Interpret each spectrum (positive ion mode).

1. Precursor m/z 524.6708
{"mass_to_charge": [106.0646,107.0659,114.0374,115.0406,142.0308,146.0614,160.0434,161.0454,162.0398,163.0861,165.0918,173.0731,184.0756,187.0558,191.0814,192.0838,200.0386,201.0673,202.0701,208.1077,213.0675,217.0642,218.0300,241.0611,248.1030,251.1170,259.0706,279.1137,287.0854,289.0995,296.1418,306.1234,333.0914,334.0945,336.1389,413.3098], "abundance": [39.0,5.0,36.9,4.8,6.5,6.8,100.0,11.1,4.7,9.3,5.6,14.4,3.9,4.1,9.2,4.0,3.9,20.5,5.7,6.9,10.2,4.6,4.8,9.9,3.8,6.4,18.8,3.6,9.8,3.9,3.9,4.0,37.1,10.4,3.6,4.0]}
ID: Fragments with one fitting formula: 165.0918 C10H13O2+, 106.0646 C7H8N+. No confident formula. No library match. Observed at 2.6 min.

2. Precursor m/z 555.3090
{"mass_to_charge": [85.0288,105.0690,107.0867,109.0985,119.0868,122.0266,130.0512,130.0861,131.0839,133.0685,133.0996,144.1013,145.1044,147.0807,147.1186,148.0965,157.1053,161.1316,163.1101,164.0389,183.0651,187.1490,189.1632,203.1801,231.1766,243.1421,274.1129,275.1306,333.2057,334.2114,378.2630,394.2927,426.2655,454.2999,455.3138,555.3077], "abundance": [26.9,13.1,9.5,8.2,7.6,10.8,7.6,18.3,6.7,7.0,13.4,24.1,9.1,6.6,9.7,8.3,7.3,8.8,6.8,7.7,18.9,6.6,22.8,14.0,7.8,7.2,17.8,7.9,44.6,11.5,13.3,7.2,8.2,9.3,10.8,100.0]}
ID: Best ion formula, uncertain: C28H47N2O7S+. This scan alone may not settle the call. Observed at 2.6 min.
Annotated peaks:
  85.0288 = C4H5O2+
  105.0690 = C8H9+
  122.0266 = C3H8NO2S+
  130.0861 = C6H12NO2+
  133.0685 = C6H13OS+
  144.1013 = C7H14NO2+
  147.0807 = C10H11O+
  148.0965 = C6H14NO3+
  157.1053 = C9H17S+
  161.1316 = C12H17+
  183.0651 = C9H11O4+
  187.1490 = C14H19+
  189.1632 = C14H21+
  203.1801 = C15H23+
  231.1766 = C13H27OS+
  243.1421 = C13H23O2S+
  274.1129 = C15H18N2OS+•
  275.1306 = C13H23O4S+
  333.2057 = C20H29O4+
  378.2630 = C22H36NO4+
  454.2999 = C25H44NO4S+
  455.3138 = C24H43N2O6+
  555.3077 = C28H47N2O7S+ (precursor)

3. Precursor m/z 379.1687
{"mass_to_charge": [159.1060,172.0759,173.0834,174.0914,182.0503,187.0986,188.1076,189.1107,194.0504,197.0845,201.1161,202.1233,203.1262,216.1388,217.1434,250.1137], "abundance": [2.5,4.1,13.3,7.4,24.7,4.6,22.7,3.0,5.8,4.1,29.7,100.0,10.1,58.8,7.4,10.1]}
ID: Ion C19H27N2O4S+, likely [M+H]+ of C19H26N2O4S; structure open. This scan alone may not settle the call. Observed at 2.4 min.
Annotated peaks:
  172.0759 = C11H10NO+
  173.0834 = C11H11NO+•
  174.0914 = C11H12NO+
  182.0503 = C8H10N2OS+•
  188.1076 = C12H14NO+
  197.0845 = C7H17O4S+
  202.1233 = C13H16NO+
  216.1388 = C14H18NO+
  250.1137 = C13H18N2OS+•

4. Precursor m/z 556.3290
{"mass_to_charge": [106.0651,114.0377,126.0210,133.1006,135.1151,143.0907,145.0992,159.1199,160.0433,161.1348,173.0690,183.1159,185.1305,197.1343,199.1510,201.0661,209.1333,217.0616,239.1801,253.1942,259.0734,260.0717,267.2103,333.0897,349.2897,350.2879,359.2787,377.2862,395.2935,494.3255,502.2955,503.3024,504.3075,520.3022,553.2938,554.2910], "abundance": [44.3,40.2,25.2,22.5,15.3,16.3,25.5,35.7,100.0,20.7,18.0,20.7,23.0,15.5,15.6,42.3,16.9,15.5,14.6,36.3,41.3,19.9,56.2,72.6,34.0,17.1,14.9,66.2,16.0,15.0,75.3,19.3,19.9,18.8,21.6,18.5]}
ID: Composition C29H50NO7S+; not identified further. This scan alone may not settle the call. Observed at 2.5 min.
Annotated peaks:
  106.0651 = C7H8N+
  114.0377 = C5H8NS+
  126.0210 = C2H8NO3S+
  133.1006 = C10H13+
  159.1199 = C9H19S+
  160.0433 = C6H10NO2S+
  199.1510 = C12H23S+
  209.1333 = C16H17+
  239.1801 = C18H23+
  253.1942 = C19H25+
  267.2103 = C20H27+
  349.2897 = C26H37+
  350.2879 = C22H40NS+
  395.2935 = C27H39O2+
  502.2955 = C26H46O7S+•
  503.3024 = C26H47O7S+

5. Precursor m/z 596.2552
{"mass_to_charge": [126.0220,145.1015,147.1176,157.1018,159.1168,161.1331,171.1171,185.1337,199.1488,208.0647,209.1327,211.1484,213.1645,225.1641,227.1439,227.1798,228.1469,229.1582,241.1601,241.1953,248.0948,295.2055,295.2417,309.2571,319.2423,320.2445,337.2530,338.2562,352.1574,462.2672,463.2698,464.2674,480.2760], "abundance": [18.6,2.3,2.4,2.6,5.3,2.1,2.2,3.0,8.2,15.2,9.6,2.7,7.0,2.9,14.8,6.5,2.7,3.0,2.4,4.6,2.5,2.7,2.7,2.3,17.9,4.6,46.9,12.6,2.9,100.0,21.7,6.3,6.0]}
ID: Tentatively 3-Sulfocholyltaurine, CC(CCC(=O)NCCS(=O)(=O)O)C1CCC2C3C(O)CC4CC(OS(=O)(=O)O)CCC4(C)C3CC(O)C12C or a related isomer (C26H45NO10S2, [M+H]+). Observed at 2.1 min.
Annotated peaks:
  126.0220 = C2H8NO3S+
  159.1168 = C12H15+
  199.1488 = C15H19+
  208.0647 = C7H14NO4S+
  209.1327 = C16H17+
  213.1645 = C16H21+
  227.1439 = C16H19O+
  227.1798 = C17H23+
  241.1953 = C18H25+
  319.2423 = C24H31+
  337.2530 = C24H33O+
  464.2674 = C22H42NO7S+
Structure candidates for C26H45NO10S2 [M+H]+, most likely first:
  3-Sulfocholyltaurine, CC(CCC(=O)NCCS(=O)(=O)O)C1CCC2C3C(O)CC4CC(OS(=O)(=O)O)CCC4(C)C3CC(O)C12C, p=40%
  CC(CCC(=O)NCCS(=O)(=O)O)C1CCC2C3C(OS(=O)(=O)O)CC4CC(O)CCC4(C)C3CC(O)C12C, p=13%
  CC(CCC(=O)NCCS(=O)(=O)O)C1CCC2C3C(OS(=O)(=O)O)C(O)C4CC(O)CCC4(C)C3CCC12C, p=6%
  none of these, p=41%

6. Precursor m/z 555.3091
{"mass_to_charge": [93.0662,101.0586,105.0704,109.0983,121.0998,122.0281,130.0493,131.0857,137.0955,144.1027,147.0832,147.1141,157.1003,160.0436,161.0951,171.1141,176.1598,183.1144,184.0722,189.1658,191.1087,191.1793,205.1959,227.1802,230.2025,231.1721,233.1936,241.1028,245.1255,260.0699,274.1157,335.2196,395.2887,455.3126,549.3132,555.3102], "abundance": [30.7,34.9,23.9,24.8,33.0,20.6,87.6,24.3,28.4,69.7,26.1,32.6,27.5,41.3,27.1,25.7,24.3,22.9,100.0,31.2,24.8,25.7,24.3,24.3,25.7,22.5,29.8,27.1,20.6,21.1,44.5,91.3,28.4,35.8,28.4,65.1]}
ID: Fragments with one fitting formula: 144.1027 C7H14NO2+, 131.0857 C10H11+, 130.0493 C5H8NO3+, 105.0704 C8H9+. No confident formula. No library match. Observed at 2.7 min.

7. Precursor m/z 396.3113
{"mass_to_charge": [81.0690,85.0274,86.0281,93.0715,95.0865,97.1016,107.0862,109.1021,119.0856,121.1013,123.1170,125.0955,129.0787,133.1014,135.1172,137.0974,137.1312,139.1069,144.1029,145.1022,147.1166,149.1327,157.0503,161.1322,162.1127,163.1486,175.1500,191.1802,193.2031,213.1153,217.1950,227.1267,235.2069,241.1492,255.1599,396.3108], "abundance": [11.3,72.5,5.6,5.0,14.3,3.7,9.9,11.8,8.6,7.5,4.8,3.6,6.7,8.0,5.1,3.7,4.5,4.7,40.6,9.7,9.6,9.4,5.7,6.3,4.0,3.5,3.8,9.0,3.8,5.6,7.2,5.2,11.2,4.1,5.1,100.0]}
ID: Composition C23H42NO4+; not identified further. Observed at 3.2 min.
Annotated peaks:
  81.0690 = C6H9+
  95.0865 = C7H11+
  97.1016 = C7H13+
  107.0862 = C8H11+
  109.1021 = C8H13+
  119.0856 = C9H11+
  121.1013 = C9H13+
  123.1170 = C9H15+
  125.0955 = C8H13O+
  133.1014 = C10H13+
  135.1172 = C10H15+
  144.1029 = C7H14NO2+
  145.1022 = C11H13+
  147.1166 = C11H15+
  149.1327 = C11H17+
  157.0503 = C7H9O4+
  161.1322 = C12H17+
  162.1127 = C7H16NO3+
  163.1486 = C12H19+
  191.1802 = C14H23+
  217.1950 = C16H25+
  227.1267 = C12H19O4+
  235.2069 = C16H27O+
  255.1599 = C14H23O4+
  396.3108 = C23H42NO4+ (precursor)

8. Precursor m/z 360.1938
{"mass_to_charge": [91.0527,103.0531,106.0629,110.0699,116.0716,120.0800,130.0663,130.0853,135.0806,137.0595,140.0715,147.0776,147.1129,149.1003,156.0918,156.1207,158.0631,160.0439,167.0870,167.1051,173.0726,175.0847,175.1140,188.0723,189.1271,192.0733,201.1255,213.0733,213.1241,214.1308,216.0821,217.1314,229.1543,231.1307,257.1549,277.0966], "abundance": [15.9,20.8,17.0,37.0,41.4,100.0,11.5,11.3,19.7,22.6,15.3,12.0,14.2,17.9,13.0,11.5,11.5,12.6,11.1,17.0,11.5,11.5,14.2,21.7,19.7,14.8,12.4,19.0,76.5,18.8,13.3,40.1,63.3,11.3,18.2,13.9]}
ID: Ion C19H26N3O4+, likely [M+H]+ of C19H25N3O4; structure open. This scan alone may not settle the call. Observed at 1.9 min.
Annotated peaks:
  116.0716 = C5H10NO2+
  120.0800 = C8H10N+
  135.0806 = C9H11O+
  137.0595 = C8H9O2+
  140.0715 = C7H10NO2+
  147.1129 = C6H15N2O2+
  167.1051 = C8H13N3O+•
  189.1271 = C13H17O+
  201.1255 = C12H15N3+•
  213.1241 = C10H17N2O3+
  229.1543 = C11H21N2O3+
  257.1549 = C17H21O2+
Structure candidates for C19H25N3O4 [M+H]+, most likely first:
  Phe-Pro-Pro, NC(Cc1ccccc1)C(=O)N1CCCC1C(=O)N1CCCC1C(=O)O, p=15%
  Pro-Phe-Pro, O=C(NC(Cc1ccccc1)C(=O)N1CCCC1C(=O)O)C1CCCN1, p=13%
  none of these, p=72%

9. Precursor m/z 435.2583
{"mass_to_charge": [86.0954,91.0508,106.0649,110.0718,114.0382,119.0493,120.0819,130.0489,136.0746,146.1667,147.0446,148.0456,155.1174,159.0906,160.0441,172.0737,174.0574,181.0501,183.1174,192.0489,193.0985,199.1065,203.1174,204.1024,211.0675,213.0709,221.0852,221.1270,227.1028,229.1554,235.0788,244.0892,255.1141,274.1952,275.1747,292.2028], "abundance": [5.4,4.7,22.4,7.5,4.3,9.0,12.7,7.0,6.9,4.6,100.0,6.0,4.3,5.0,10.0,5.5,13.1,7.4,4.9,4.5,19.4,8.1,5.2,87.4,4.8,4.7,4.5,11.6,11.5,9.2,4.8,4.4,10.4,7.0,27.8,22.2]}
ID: Best ion formula, uncertain: C22H35N4O5+. This scan alone may not settle the call. Observed at 2.0 min.
Annotated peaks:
  91.0508 = C2H7N2O2+
  106.0649 = C7H8N+
  110.0718 = C5H8N3+
  119.0493 = C8H7O+
  147.0446 = C9H7O2+
  155.1174 = C8H15N2O+
  183.1174 = C14H15+
  203.1174 = C12H15N2O+
  204.1024 = C12H14NO2+
  213.0709 = C17H9+
  227.1028 = C10H15N2O4+
  229.1554 = C11H21N2O3+
  275.1747 = C16H23N2O2+
  292.2028 = C16H26N3O2+

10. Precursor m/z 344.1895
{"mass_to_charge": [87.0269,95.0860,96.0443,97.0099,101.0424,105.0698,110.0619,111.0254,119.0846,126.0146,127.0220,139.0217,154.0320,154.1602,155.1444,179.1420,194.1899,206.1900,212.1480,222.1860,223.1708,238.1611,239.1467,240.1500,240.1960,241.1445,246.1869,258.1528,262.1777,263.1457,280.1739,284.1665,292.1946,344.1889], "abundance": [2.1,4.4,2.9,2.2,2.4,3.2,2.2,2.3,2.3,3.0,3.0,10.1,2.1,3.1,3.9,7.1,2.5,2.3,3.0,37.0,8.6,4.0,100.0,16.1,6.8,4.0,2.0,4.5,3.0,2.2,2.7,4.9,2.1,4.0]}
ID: Best ion formula, uncertain: C17H30NO4S+. Observed at 2.5 min.
Annotated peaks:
  95.0860 = C7H11+
  139.0217 = C7H7OS+
  222.1860 = C14H24NO+
  239.1467 = C14H23OS+
  240.1960 = C14H26NO2+
  241.1445 = C13H21O4+
  258.1528 = C13H24NO2S+
  284.1665 = C15H26NO2S+
  344.1889 = C17H30NO4S+ (precursor)

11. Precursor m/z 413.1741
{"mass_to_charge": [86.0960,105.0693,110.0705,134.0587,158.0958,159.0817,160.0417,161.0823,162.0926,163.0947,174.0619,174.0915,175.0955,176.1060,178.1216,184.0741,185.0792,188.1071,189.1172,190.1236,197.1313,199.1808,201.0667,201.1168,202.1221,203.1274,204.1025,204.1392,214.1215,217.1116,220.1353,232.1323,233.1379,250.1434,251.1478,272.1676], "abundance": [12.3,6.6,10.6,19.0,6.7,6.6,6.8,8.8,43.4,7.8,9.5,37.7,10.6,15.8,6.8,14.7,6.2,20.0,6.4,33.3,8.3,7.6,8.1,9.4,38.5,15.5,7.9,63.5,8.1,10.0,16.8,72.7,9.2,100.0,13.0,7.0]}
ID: Best ion formula, uncertain: C19H29N2O6S+. This scan alone may not settle the call. Observed at 2.0 min.
Annotated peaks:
  86.0960 = C5H12N+
  105.0693 = C8H9+
  158.0958 = C11H12N+
  174.0915 = C11H12NO+
  184.0741 = C9H12O4+•
  188.1071 = C12H14NO+
  190.1236 = C12H16NO+
  199.1808 = C11H23N2O+
  201.0667 = C11H9N2O2+
  202.1221 = C13H16NO+
  204.1025 = C12H14NO2+
  204.1392 = C13H18NO+
  232.1323 = C14H18NO2+
  250.1434 = C14H20NO3+
  272.1676 = C14H26NO2S+

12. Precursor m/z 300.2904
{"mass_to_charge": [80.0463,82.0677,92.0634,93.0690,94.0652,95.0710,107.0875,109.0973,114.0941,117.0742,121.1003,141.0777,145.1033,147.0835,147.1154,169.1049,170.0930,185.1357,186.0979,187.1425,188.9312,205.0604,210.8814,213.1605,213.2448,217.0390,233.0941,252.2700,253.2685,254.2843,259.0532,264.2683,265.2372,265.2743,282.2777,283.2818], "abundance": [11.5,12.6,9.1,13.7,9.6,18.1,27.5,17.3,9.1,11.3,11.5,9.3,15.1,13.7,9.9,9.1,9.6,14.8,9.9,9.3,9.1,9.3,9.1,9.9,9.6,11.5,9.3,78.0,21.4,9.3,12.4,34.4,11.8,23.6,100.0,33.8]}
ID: Composition C18H38NO2+; not identified further. Observed at 3.2 min.

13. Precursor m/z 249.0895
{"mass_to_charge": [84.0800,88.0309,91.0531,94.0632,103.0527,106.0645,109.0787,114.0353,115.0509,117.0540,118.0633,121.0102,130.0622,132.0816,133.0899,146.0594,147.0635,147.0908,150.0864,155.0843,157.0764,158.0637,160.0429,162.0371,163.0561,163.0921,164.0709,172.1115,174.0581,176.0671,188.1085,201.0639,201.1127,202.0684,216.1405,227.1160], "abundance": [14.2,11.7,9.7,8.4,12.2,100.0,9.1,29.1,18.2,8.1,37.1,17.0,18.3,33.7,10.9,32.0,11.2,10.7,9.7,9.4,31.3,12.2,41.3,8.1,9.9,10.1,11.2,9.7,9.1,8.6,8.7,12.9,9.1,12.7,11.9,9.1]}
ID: Fragments with one fitting formula: 172.1115 C12H14N+, 157.0764 C10H9N2+, 132.0816 C9H10N+, 117.0540 C5H9O3+, 106.0645 C7H8N+, 84.0800 C5H10N+. No confident formula. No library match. Observed at 1.8 min.

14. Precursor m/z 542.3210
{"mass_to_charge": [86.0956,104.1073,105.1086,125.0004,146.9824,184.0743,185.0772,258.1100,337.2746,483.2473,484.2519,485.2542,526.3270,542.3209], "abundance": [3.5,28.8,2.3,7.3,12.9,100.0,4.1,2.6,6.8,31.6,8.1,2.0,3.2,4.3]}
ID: Best ion formula, uncertain: C26H50NNaO7P+. Class: Glycerophospholipids. Observed at 3.4 min.
Annotated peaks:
  104.1073 = C5H14NO+
  146.9824 = C2H5NaO4P+
  337.2746 = C21H37O3+
  483.2473 = C23H41NaO7P+
  542.3209 = C26H50NNaO7P+ (precursor)

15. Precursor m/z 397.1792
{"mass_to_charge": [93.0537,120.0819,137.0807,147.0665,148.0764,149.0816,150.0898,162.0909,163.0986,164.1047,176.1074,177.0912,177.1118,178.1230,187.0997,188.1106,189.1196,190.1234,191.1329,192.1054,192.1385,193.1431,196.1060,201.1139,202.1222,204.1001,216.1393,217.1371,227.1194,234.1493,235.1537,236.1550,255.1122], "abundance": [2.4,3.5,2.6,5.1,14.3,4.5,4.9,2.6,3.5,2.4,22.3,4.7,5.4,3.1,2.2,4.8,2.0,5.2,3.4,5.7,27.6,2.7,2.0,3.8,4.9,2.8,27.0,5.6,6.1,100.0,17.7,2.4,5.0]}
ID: Ion C19H29N2O5S+, likely [M+H]+ of C19H28N2O5S; structure open. Observed at 2.2 min.
Annotated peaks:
  148.0764 = C9H10NO+
  176.1074 = C11H14NO+
  177.0912 = C11H13O2+
  188.1106 = C9H18NOS+
  190.1234 = C12H16NO+
  192.1054 = C8H18NO2S+
  192.1385 = C12H18NO+
  202.1222 = C13H16NO+
  216.1393 = C14H18NO+
  217.1371 = C10H21N2OS+
  234.1493 = C14H20NO2+

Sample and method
Source: Mus musculus
MS platform: impact
Sample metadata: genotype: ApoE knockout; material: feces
Project: ApoE-Knockout Mice Hypoxia Antibiotics
